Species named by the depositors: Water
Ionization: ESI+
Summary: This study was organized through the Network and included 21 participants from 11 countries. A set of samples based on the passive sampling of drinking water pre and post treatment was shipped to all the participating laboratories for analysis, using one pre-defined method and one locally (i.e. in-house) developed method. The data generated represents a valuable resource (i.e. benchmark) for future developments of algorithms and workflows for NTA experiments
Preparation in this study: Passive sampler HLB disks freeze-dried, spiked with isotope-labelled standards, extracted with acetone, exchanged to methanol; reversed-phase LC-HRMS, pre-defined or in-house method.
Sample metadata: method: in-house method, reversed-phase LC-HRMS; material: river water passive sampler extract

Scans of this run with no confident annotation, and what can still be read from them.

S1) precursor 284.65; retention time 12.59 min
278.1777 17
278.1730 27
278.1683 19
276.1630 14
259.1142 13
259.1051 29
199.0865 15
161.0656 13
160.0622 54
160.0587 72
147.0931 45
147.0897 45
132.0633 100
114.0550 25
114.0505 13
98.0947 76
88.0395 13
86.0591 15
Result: No formula scored well. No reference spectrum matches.

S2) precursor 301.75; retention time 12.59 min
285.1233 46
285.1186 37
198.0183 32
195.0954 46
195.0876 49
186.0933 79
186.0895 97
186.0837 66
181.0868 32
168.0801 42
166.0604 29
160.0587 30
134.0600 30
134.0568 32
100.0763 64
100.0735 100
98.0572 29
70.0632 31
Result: No formula scored well. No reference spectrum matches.

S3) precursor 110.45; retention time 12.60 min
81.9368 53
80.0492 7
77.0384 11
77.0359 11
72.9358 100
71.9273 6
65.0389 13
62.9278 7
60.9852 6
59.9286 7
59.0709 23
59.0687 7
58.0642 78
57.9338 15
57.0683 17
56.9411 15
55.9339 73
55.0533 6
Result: No formula scored well. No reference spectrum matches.

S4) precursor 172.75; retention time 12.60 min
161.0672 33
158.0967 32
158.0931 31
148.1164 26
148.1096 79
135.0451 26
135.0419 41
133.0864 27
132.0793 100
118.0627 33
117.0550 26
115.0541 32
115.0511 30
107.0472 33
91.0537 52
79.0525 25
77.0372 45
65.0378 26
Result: No formula scored well. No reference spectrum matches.

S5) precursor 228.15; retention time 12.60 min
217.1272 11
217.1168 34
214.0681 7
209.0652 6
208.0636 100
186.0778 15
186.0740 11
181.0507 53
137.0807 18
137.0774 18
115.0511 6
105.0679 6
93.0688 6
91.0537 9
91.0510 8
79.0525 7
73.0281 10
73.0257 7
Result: No formula scored well. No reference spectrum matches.

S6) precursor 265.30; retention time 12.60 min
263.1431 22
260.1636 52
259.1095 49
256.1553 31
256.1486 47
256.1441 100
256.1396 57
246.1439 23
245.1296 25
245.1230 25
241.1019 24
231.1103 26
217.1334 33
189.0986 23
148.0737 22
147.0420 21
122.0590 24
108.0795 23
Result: No formula scored well. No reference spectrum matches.

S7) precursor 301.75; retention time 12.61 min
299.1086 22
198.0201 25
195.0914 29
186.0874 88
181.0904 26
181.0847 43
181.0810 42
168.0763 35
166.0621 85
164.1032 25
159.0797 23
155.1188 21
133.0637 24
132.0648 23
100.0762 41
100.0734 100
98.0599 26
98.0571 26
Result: By mass alone: 100.0762 C5H10NO+, 98.0599 C5H8NO+. No formula scored well. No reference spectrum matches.

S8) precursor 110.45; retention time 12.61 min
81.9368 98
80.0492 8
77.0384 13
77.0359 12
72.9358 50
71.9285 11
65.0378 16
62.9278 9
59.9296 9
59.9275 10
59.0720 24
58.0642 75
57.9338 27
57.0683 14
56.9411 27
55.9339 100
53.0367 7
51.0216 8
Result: No formula scored well. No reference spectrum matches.

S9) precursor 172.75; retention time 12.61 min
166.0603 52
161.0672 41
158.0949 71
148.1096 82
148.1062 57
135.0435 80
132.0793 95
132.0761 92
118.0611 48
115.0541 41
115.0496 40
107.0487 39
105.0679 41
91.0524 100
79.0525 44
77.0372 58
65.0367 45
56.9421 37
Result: No formula scored well. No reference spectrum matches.

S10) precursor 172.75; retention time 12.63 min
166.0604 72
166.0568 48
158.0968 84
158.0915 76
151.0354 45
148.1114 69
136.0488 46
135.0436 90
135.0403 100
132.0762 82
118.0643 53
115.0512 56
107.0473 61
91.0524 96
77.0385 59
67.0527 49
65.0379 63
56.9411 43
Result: No formula scored well. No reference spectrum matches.

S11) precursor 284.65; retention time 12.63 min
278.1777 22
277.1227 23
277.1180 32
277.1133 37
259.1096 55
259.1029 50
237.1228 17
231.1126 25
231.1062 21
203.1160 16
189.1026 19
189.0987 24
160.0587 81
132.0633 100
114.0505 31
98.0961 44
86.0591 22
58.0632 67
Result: No formula scored well. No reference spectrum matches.

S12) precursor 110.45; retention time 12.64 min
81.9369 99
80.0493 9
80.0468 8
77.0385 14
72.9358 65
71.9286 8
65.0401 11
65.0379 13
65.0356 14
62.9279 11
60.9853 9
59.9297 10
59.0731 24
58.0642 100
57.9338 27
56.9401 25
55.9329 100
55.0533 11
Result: No formula scored well. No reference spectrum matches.

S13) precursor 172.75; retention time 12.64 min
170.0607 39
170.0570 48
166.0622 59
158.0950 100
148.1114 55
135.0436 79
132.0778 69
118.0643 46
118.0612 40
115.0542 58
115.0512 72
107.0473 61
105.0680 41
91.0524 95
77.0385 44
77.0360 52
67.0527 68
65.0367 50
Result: No formula scored well. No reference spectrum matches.

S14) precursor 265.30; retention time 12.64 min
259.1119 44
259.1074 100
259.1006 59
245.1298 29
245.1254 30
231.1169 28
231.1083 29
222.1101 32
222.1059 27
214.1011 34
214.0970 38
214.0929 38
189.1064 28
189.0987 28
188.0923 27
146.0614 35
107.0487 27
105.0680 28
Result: No formula scored well. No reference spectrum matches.

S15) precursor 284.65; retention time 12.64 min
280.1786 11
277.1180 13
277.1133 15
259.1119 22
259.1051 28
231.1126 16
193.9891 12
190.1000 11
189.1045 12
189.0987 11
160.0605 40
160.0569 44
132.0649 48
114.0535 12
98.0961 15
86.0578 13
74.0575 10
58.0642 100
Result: No formula scored well. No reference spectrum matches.

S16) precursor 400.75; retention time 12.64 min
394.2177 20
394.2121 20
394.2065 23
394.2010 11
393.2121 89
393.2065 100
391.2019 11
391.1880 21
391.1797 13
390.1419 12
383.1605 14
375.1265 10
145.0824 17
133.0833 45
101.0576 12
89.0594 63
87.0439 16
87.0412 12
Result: By mass alone: 89.0594 C4H9O2+, 87.0439 C4H7O2+. Commonly read as 89.0594 (polyethylene glycol unit), though other structures fit. No formula scored well. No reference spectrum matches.

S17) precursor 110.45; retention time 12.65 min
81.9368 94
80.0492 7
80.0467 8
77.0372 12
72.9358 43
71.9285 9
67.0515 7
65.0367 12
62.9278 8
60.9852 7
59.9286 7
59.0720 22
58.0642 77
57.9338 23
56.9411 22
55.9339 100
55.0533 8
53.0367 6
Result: No formula scored well. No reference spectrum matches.

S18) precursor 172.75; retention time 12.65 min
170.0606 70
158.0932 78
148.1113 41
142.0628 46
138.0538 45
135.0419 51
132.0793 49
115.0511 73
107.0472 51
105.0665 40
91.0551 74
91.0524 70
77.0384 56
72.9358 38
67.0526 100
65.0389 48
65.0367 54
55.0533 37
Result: No formula scored well. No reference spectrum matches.

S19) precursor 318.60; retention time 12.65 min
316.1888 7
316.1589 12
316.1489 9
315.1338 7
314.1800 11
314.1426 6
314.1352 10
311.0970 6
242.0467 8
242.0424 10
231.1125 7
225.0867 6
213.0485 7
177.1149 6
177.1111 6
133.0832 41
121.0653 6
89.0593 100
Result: By mass alone: 89.0593 C4H9O2+. Commonly read as 89.0593 (polyethylene glycol unit), though other structures fit. No formula scored well. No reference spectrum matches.

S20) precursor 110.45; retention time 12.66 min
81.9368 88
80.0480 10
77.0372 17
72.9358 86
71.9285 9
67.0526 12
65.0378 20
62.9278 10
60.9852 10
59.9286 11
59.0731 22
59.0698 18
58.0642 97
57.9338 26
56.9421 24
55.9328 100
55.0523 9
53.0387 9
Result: No formula scored well. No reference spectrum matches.

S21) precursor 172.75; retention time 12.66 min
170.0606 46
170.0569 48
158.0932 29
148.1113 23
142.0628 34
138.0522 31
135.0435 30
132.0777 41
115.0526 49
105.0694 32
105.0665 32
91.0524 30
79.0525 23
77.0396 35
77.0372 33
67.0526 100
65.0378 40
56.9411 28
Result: No formula scored well. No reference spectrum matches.

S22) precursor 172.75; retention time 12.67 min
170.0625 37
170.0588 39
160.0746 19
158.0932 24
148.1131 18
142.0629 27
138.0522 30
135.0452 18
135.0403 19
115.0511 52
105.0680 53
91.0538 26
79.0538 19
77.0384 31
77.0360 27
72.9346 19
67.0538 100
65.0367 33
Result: No formula scored well. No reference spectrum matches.

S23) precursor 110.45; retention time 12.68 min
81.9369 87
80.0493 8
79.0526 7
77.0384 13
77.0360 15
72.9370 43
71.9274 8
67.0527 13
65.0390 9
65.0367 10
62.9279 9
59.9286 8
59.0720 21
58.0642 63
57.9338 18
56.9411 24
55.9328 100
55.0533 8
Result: No formula scored well. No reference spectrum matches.

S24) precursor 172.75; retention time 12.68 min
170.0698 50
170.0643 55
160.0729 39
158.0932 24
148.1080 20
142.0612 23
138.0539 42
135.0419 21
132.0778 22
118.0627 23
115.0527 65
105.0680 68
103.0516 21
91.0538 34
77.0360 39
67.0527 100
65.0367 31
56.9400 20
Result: No formula scored well. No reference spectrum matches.

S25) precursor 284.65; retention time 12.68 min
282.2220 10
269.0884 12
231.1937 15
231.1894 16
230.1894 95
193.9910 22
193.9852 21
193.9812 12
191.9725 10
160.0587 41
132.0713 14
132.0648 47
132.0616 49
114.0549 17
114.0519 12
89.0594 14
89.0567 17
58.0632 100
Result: No formula scored well. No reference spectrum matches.
